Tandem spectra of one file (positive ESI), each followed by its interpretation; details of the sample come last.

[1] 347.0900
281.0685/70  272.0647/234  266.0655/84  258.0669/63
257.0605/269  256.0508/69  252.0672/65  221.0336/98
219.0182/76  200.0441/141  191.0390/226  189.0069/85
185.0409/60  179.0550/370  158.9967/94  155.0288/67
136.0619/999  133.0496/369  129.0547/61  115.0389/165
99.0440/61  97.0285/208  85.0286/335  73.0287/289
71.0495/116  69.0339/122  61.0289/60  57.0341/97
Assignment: Low-mass fragments fit 115.0389 C5H7O3+, 85.0286 C4H5O2+, 73.0287 C3H5O2+, 71.0495 C4H7O+, 69.0339 C4H5O+, 61.0289 C2H5O2+, 57.0341 C3H5O+. Eluted at 20 s.

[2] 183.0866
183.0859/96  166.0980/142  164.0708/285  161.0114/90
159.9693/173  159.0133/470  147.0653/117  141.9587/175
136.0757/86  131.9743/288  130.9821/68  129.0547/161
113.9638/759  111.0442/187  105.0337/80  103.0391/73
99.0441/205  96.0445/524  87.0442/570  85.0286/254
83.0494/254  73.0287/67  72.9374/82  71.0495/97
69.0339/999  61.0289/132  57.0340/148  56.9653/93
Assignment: Likely Mannitol, OCC(O)C(O)C(O)C(O)CO or a close isomer (C6H14O6, [M+H]+). Confidence 0.76. Eluted at 21 s.
Possible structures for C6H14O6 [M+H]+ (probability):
Mannitol, OCC(O)C(O)C(O)C(O)CO: 76%
not listed: 24%
Peaks:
57.0340 C3H5O+
61.0289 C2H5O2+
69.0339 C4H5O+
71.0495 C4H7O+
73.0287 C3H5O2+
83.0494 C5H7O+
85.0286 C4H5O2+
87.0442 C4H7O2+
99.0441 C5H7O2+
103.0391 C4H7O3+
111.0442 C6H7O2+
129.0547 C6H9O3+
147.0653 C6H11O4+
183.0859 precursor

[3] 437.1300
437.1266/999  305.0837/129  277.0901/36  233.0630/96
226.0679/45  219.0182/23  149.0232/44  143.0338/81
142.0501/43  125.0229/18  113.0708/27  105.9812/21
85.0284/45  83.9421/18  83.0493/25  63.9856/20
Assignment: Tentative composition C17H25O13+. Eluted at 21 s.

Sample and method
Acquired on: Q Exactive
Preparation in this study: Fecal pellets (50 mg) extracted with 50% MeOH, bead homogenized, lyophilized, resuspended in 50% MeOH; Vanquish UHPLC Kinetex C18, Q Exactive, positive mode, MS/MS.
Run type: medium control
Material: bedding
Data set: ONR RatStudy
Tags: Sleep Deprivation
